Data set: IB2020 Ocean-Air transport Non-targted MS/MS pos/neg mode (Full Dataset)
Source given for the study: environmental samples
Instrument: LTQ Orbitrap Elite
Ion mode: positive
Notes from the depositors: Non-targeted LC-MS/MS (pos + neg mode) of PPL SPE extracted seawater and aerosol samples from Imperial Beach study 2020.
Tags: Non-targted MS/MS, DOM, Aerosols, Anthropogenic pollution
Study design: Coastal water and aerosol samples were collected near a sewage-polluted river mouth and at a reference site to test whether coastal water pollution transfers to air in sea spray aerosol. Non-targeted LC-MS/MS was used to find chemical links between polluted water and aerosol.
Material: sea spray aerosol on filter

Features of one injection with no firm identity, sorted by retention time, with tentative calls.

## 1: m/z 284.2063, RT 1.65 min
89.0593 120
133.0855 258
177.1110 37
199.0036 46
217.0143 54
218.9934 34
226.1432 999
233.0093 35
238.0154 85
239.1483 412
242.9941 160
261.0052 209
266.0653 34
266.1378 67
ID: The ion is C12H30NO6+. This scan alone may not settle the call.

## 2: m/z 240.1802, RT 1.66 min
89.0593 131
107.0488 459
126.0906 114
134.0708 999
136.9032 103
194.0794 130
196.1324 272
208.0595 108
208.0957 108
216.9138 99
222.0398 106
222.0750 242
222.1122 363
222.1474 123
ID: The ion is C10H26NO5+. This scan alone may not settle the call.

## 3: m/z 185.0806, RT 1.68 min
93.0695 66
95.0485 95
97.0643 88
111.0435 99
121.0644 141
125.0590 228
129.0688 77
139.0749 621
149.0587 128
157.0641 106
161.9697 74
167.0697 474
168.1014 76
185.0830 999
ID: Precursor loses H2O to 167.0697, CH2O2 to 139.0749, C2H4O2 to 125.0590, CH2O2 + H2O to 121.0644. Formula candidates: C9H13O4+ (56% of fragment height). Top candidate: [M+H]+ of C9H12O4. If C9H13O4+: fragments: 167.0697 C9H11O3+, 149.0587 C9H9O2+, 139.0749 C8H11O2+, 125.0590 C7H9O2+, 121.0644 C8H9O+, 111.0435 C6H7O2+, 97.0643 C6H9O+, 95.0485 C6H7O+, 93.0695 C7H9+. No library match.

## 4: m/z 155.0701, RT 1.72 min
81.0696 46 C6H9+ (C2H2O3 lost)
85.0642 35 C5H9O+ (C3H2O2 lost)
90.9472 33
95.0487 93 C6H7O+ (C2H4O2 lost)
108.9578 29
109.0644 258 C7H9O+ (CH2O2 lost)
109.1008 29
113.0592 46 C6H9O2+ (C2H2O lost)
113.9633 189
127.0749 250 C7H11O2+ (CO lost)
131.9738 283
137.0594 146 C8H9O2+ (H2O lost)
137.0954 30
155.0700 999 C8H11O3+ precursor
ID: The ion is C8H11O3+. Confidence 0.99.

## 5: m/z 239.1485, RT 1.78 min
89.0593 999 C4H9O2+
107.0699 90 C4H11O3+
123.0804 23
133.0856 618 C6H13O3+
151.0963 72 C6H15O4+ (C4H8O2 lost)
165.0541 25
177.1124 55 C8H17O4+ (C2H6O2 lost)
179.0695 31
193.0854 41
195.1229 44 C8H19O5+ (C2H4O lost)
221.0775 46
221.0974 33
221.1327 30
239.1447 204
ID: [M+H]+ of C10H22O6; best candidate, uncertain: pentaethylene glycol, OCCOCCOCCOCCOCCO. Confidence 0.60.
Ranked candidates for C10H22O6 [M+H]+: 0.60 pentaethylene glycol, OCCOCCOCCOCCOCCO; 0.40 something else

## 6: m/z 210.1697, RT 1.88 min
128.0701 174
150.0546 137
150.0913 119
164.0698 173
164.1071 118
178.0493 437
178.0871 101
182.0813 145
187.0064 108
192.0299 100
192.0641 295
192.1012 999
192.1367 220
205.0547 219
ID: Ion formula probably C9H24NO4+. Another ion of the same compound would help confirm this.

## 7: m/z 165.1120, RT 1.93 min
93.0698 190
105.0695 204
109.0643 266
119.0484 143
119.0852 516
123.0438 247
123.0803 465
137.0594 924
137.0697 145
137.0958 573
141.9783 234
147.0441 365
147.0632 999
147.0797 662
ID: The ion is C7H17O4+. This scan alone may not settle the call.

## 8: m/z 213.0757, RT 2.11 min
111.0441 86 C6H7O2+
125.0592 116 C7H9O2+ (C3H4O3 lost)
135.0441 78 C8H7O2+ (C2H6O3 lost)
139.0752 114 C8H11O2+ (C2H2O3 lost)
149.0593 164 C9H9O2+ (CH2O2 + H2O lost)
149.0958 69
153.0547 269 C8H9O3+ (C2H4O2 lost)
167.0700 708 C9H11O3+ (CH2O2 lost)
177.0543 83 C10H9O3+ (2 H2O lost)
181.0487 75 C9H9O4+ (CH4O lost)
185.0594 89
195.0647 385 C10H11O4+ (H2O lost)
195.1010 90
213.0758 999 C10H13O5+ precursor
ID: Ion C10H13O5+, likely [M+H]+ of C10H12O5; structure open. Confidence 0.76.

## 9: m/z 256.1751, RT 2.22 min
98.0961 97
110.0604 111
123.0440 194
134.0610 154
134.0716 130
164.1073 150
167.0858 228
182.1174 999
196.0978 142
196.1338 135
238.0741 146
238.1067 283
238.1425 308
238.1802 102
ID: Ion formula probably C10H26NO6+. Another ion of the same compound would help confirm this.

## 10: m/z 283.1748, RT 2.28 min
89.0593 999 C4H9O2+
107.0699 79 C4H11O3+
133.0856 746 C6H13O3+
151.0967 38
177.1123 134 C8H17O4+
193.0829 45
195.0636 32
195.1225 36
223.0602 37
237.0734 59
239.0900 47
239.1499 32
265.0679 116
283.1747 148 C12H27O7+ precursor
ID: Likely Hexaethylene glycol, OCCOCCOCCOCCOCCOCCO or a close isomer (C12H26O7, [M+H]+). Confidence 0.79.
Ranked candidates for C12H26O7 [M+H]+: 0.43 Hexaethylene glycol, OCCOCCOCCOCCOCCOCCO; 0.57 something else

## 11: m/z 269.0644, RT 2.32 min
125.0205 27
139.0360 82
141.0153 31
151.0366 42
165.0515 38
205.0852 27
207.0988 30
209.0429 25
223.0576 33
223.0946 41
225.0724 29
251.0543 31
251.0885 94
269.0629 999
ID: Precursor loses H2O to 251.0543, C2H4O2 to 209.0429. No confident formula. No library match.

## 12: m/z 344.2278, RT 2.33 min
87.0436 999 C4H7O2+
89.0593 42 C4H9O2+
113.0594 22
131.0699 140 C6H11O3+
133.0853 29
157.0855 63 C8H13O3+
175.0961 440 C8H15O4+
263.1485 64 C12H23O6+ (C2H11NO2 lost)
281.1579 28
326.0975 26
ID: [M+NH4]+ of C14H30O8; best candidate, uncertain: heptaethylene glycol, OCCOCCOCCOCCOCCOCCOCCO. Confidence 0.66.
Ranked candidates for C14H30O8 [M+NH4]+: 0.66 heptaethylene glycol, OCCOCCOCCOCCOCCOCCOCCO; 0.34 something else

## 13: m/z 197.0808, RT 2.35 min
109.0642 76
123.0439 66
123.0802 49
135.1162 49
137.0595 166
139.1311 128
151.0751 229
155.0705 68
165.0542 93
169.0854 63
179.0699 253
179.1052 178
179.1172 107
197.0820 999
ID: Precursor loses H2O to 179.0699, CH4O to 165.0542, CH2O2 to 151.0751, C2H4O2 to 137.0595. Small ions: 169.0854 C9H13O3+, 151.0751 C9H11O2+, 137.0595 C8H9O2+, 123.0802 C8H11O+, 123.0439 C7H7O2+, 109.0642 C7H9O+. No confident formula. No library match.

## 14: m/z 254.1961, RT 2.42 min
89.0593 181 C4H9O2+
103.0750 488 C5H11O2+
107.0492 140 C7H7O+
133.0859 248 C6H13O3+
134.0709 130
147.1010 127
148.0868 261
208.0981 90
209.1381 999 C9H21O5+ (C2H7N lost)
210.1486 89
222.0393 296
236.0915 204
236.1279 309
236.1629 163
ID: Ion C11H28NO5+, likely [M+NH4]+ of C11H24O5; structure open. Confidence 0.80.
Ranked candidates for C11H24O5 [M+NH4]+: 0.15 1-[2-[2-(2-ethoxyethoxy)ethoxy]ethoxy]-2-methoxyethane, CCOCCOCCOCCOCCOC; 0.85 something else

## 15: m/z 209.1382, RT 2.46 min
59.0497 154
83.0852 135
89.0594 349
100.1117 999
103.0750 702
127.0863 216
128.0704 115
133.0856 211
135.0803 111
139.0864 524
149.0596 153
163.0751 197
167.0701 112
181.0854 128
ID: The ion is C9H21O5+.

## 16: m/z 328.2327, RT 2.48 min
89.0593 705 C4H9O2+
107.0699 61 C4H11O3+
133.0856 999 C6H13O3+
151.0961 37
177.1117 348 C8H17O4+
195.1222 90 C8H19O5+
221.1386 22
239.1483 106 C10H23O6+ (C4H11NO lost)
283.1744 902 C12H27O7+ (C2H7N lost)
ID: [M+NH4]+ of C14H30O7; best candidate, uncertain: CCOCCOCCOCCOCCOCCOCCO. Confidence 0.63.
Ranked candidates for C14H30O7 [M+NH4]+: 0.63 CCOCCOCCOCCOCCOCCOCCO; 0.37 something else

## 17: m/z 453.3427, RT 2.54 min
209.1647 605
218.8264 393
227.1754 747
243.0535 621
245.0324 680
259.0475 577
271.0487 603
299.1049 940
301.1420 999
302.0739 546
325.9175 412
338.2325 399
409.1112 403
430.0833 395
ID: Ion formula probably C24H45N4O4+. This scan alone may not settle the call.

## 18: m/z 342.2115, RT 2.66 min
87.0437 511 C4H7O2+
89.0593 479 C4H9O2+
103.0386 999 C4H7O3+
131.0699 442 C6H11O3+
133.0854 565 C6H13O3+
147.0649 201 C6H11O4+
163.0962 187 C7H15O4+
165.1123 79 C7H17O4+
175.0964 304 C8H15O4+
177.1121 310 C8H17O4+
191.0913 80
251.1481 170 C11H23O6+ (C3H9NO2 lost)
269.1589 265 C11H25O7+ (C3H7NO lost)
297.1538 560 C12H25O8+ (C2H7N lost)
ID: Tentatively CCOC(=O)COCCOCCOCCOCCOCCO or a related isomer (C14H28O8, [M+NH4]+). Confidence 0.51.
Ranked candidates for C14H28O8 [M+NH4]+: 0.42 CCOC(=O)COCCOCCOCCOCCOCCO; 0.58 something else

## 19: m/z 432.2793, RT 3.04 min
87.0436 971 C4H7O2+
89.0593 748 C4H9O2+
95.0491 37
107.0701 56 C4H11O3+
113.0590 151 C6H9O2+
117.0904 61 C6H13O2+
131.0698 324 C6H11O3+
133.0855 999 C6H13O3+
151.0960 37
157.0854 74 C8H13O3+
175.0959 150 C8H15O4+
177.1120 170 C8H17O4+
184.0738 62
219.1225 64 C10H19O5+
ID: Likely Nonaethylene glycol, OCCOCCOCCOCCOCCOCCOCCOCCOCCO or a close isomer (C18H38O10, [M+NH4]+). Likely class: Organooxygen compounds. Confidence 0.79.
Ranked candidates for C18H38O10 [M+NH4]+: 0.38 Nonaethylene glycol, OCCOCCOCCOCCOCCOCCOCCOCCOCCO; 0.62 something else

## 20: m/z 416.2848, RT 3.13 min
87.0438 37
89.0594 725 C4H9O2+
107.0700 64 C4H11O3+
131.0701 23
133.0857 999 C6H13O3+
134.0890 36
151.0965 25
177.1120 306 C8H17O4+
221.1379 33
239.1488 31
283.1745 43 C12H27O7+
327.2008 57 C14H31O8+ (C4H11NO lost)
371.2269 195 C16H35O9+ (C2H7N lost)
ID: Ion C18H42NO9+, likely [M+NH4]+ of C18H38O9; structure open. Likely class: Organooxygen compounds. Confidence 0.84.
Ranked candidates for C18H38O9 [M+NH4]+: 0.41 3,6,9,12,15,18,21,24-octaoxahexacosan-1-ol, CCOCCOCCOCCOCCOCCOCCOCCOCCO; 0.59 something else

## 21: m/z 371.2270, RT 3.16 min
87.0438 43 C4H7O2+
89.0594 999 C4H9O2+
107.0700 81 C4H11O3+
130.0861 25
133.0857 864 C6H13O3+
177.1119 160 C8H17O4+
ID: [M+H]+ of C16H34O9; best candidate, uncertain: Octaethylene glycol, OCCOCCOCCOCCOCCOCCOCCOCCO. Likely class: Organooxygen compounds. Confidence 0.57.
Ranked candidates for C16H34O9 [M+H]+: 0.57 Octaethylene glycol, OCCOCCOCCOCCOCCOCCOCCOCCO; 0.43 something else

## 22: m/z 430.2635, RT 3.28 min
87.0436 551 C4H7O2+
89.0593 664 C4H9O2+
103.0385 999 C4H7O3+
107.0701 88 C4H11O3+
113.0598 67 C6H9O2+
131.0700 299 C6H11O3+
133.0855 889 C6H13O3+
147.0651 199 C6H11O4+
163.0960 101 C7H15O4+
175.0960 156 C8H15O4+
177.1115 276 C8H17O4+
184.0723 145 C9H12O4+•
235.1175 113 C10H19O6+
385.2057 130 C16H33O10+ (C2H7N lost)
ID: [M+NH4]+ of C18H36O10; best candidate, uncertain: CCOC(=O)COCCOCCOCCOCCOCCOCCOCCO. Confidence 0.68.
Ranked candidates for C18H36O10 [M+NH4]+: 0.68 CCOC(=O)COCCOCCOCCOCCOCCOCCOCCO; 0.05 COC(=O)CCOCCOCCOCCOCCOCCOCCOCCO; 0.27 something else

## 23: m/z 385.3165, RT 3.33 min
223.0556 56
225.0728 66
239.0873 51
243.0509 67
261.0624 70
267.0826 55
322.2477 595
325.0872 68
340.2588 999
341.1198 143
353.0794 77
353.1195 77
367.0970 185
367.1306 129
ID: Precursor loses C2H7N to 340.2588. Formula candidates: C20H41N4O3+ (31% of fragment height). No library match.

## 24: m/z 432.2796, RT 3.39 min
87.0436 49 C4H7O2+
89.0593 857 C4H9O2+
90.0625 30
107.0698 62 C4H11O3+
131.0698 27
133.0855 999 C6H13O3+
134.0889 51
151.0961 21
177.1117 257 C8H17O4+
221.1379 25
283.1743 21
415.2522 39
ID: [M+NH4]+ of C18H38O10, probably Nonaethylene glycol, OCCOCCOCCOCCOCCOCCOCCOCCOCCO. Likely class: Organooxygen compounds. Confidence 0.88.
Ranked candidates for C18H38O10 [M+NH4]+: 0.88 Nonaethylene glycol, OCCOCCOCCOCCOCCOCCOCCOCCOCCO; 0.12 something else

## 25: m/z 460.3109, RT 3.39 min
87.0436 47 C4H7O2+
89.0593 761 C4H9O2+
90.0625 23
107.0698 62 C4H11O3+
131.0700 31
133.0855 999 C6H13O3+
134.0889 48
151.0957 22
177.1117 288 C8H17O4+
221.1381 36
239.1486 25
283.1743 29
327.2004 25
415.2527 78 C18H39O10+ (C2H7N lost)
ID: [M+NH4]+ of C20H42O10; best candidate, uncertain: PEG-10EO, CCOCCOCCOCCOCCOCCOCCOCCOCCOCCO. Confidence 0.55.
Ranked candidates for C20H42O10 [M+NH4]+: 0.55 PEG-10EO, CCOCCOCCOCCOCCOCCOCCOCCOCCOCCO; 0.45 something else

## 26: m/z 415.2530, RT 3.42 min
87.0436 53 C4H7O2+
89.0592 999 C4H9O2+
107.0698 90 C4H11O3+
133.0854 850 C6H13O3+
177.1116 129 C8H17O4+
ID: [M+H]+ of C18H38O10; best candidate, uncertain: Nonaethylene glycol, OCCOCCOCCOCCOCCOCCOCCOCCOCCO. Likely class: Organooxygen compounds. Confidence 0.59.
Ranked candidates for C18H38O10 [M+H]+: 0.59 Nonaethylene glycol, OCCOCCOCCOCCOCCOCCOCCOCCOCCO; 0.41 something else

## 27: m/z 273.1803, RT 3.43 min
96.0804 37
114.0909 999 C6H12NO+
128.0702 32
129.0542 76 C6H9O3+
131.1176 97 C6H15N2O+
143.0697 51 C7H11O3+
161.0806 54 C7H13O4+
206.1171 55 C12H16NO2+ (CH9NO2 lost)
224.1277 148 C12H18NO3+ (CH7NO lost)
227.0692 35
241.1544 283 C12H21N2O3+ (CH4O lost)
245.0795 40
255.0621 34
255.1737 41
ID: Ion C13H25N2O4+, likely [M+H]+ of C13H24N2O4; structure open. Confidence 0.97.
Ranked candidates for C13H24N2O4 [M+H]+: 0.07 NC(=O)CCCCCNC(=O)CCCCCC(=O)O (in silico); 0.05 COC(=O)CCCCC(=O)NCCCCCC(N)=O (in silico); 0.88 something else

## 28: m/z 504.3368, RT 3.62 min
87.0437 60 C4H7O2+
89.0593 815 C4H9O2+
90.0625 23
107.0699 67 C4H11O3+
131.0701 38
133.0856 999 C6H13O3+
134.0889 41
151.0964 22
175.0963 21
177.1118 276 C8H17O4+
221.1381 30
239.1479 24
459.2790 37
ID: [M+NH4]+ of C22H46O11; best candidate, uncertain: CCOCCOCCOCCOCCOCCOCCOCCOCCOCCOCCO. Likely class: Organooxygen compounds. Confidence 0.64.
Ranked candidates for C22H46O11 [M+NH4]+: 0.64 CCOCCOCCOCCOCCOCCOCCOCCOCCOCCOCCO; 0.03 OCCOCCOCCOCCOCCCCOCCOCCOCCOCCOCCO; 0.33 something else

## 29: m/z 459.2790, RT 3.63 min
87.0437 70 C4H7O2+
89.0593 999 C4H9O2+
107.0699 79 C4H11O3+
130.0859 21
131.0701 30
133.0856 835 C6H13O3+
177.1118 119 C8H17O4+
ID: [M+H]+ of C20H42O11, probably decaethylene glycol, OCCOCCOCCOCCOCCOCCOCCOCCOCCOCCO. Confidence 0.72.
Ranked candidates for C20H42O11 [M+H]+: 0.72 decaethylene glycol, OCCOCCOCCOCCOCCOCCOCCOCCOCCOCCO; 0.28 something else
